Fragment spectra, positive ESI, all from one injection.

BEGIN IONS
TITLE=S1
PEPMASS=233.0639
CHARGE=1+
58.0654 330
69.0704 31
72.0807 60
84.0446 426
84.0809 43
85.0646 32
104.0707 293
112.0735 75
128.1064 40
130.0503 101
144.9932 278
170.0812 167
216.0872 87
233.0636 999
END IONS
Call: Low-mass fragments fit 130.0503 C5H8NO3+, 84.0446 C4H6NO+, 69.0704 C5H9+, 58.0654 C3H8N+. It comes off at 8.3 min. Collision energy 40.

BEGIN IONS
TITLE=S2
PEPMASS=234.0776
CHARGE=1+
111.0444 23
112.0735 135 C4H11NNaO+
144.9933 686 C3H6NaO3S+ loss of C4H11NO
155.0709 21
173.0809 33
217.1075 86
234.0775 999 C7H17NNaO4S+ (precursor)
END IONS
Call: Likely formula C7H17NO4S ([M+Na]+, ion C7H17NNaO4S+). Estimated probability 0.76. It comes off at 8.3 min. Collision energy 40.
Possible structures for C7H17NO4S [M+Na]+ (probability): C[N+](C)(CCO)CCCS(=O)(=O)[O-]: 35%; none of these: 65%

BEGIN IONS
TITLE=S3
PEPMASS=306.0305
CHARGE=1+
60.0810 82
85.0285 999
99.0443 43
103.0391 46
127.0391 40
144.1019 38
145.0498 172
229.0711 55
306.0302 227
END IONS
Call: Ranked ion formulas (unconfirmed): C10H14NO6P2+, score 0.11. Low-mass fragments fit 85.0285 C4H5O2+, 60.0810 C3H10N+. The spectrum may be mixed. It comes off at 8.4 min. Collision energy 40.

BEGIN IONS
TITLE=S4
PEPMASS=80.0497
53.0359 7
53.0388 12 C4H5+ loss of HCN
80.0496 999 C5H6N+ (precursor)
END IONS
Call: Best ion formula, uncertain: C5H6N+. Estimated probability 0.88. It comes off at 8.4 min. Collision energy 40.

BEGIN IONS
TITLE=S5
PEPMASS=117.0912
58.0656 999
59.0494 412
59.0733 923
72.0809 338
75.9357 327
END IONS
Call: Best ion formula, uncertain: C6H13O2+. Possibly formed in the source. Much of the strong signal is not assigned to this ion. It comes off at 8.4 min. Collision energy 40.

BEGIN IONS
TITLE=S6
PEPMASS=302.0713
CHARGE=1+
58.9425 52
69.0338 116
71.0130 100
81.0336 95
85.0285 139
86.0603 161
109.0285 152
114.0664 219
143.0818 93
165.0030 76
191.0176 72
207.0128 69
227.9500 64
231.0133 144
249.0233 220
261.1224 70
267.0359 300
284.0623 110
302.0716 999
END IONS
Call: Low-mass fragments fit 109.0285 C6H5O2+, 86.0603 C4H8NO+, 85.0285 C4H5O2+, 81.0336 C5H5O+, 71.0130 C3H3O2+, 69.0338 C4H5O+. It comes off at 8.4 min. Collision energy 40.

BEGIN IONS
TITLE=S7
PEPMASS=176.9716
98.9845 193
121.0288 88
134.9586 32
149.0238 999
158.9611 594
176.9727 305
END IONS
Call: Best ion formula, uncertain: CH7O6P2+. The call may need more than this one scan. The spectrum may be mixed. It comes off at 8.4 min. Collision energy 40.

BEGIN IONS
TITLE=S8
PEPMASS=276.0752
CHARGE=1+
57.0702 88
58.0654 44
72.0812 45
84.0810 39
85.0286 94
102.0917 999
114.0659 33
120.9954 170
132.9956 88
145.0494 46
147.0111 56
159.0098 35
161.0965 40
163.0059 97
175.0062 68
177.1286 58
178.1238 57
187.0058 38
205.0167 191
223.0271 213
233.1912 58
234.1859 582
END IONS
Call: Low-mass fragments fit 102.0917 C5H12NO+, 85.0286 C4H5O2+, 57.0702 C4H9+. It comes off at 8.4 min. Collision energy 40.

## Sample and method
MS platform: Thermo Q Exactive HF-X Orbitrap
This injection: run type: pooled QC; method: positive ion data-dependent MS/MS; material: Blood (serum); chromatography: HILIC; SeQuant ZIC- pHILIC (150 x 2.1mm,5um)
Data set: Aromatic Microbial Metabolite Hippuric Acid Potentiates Pro-Inflammatory Responses in Macrophages through TLR-MyD88 Signaling and Lipid Remodeling - Non-targeted metabolomics of C57BL/6 mice infected with Escherichia coli
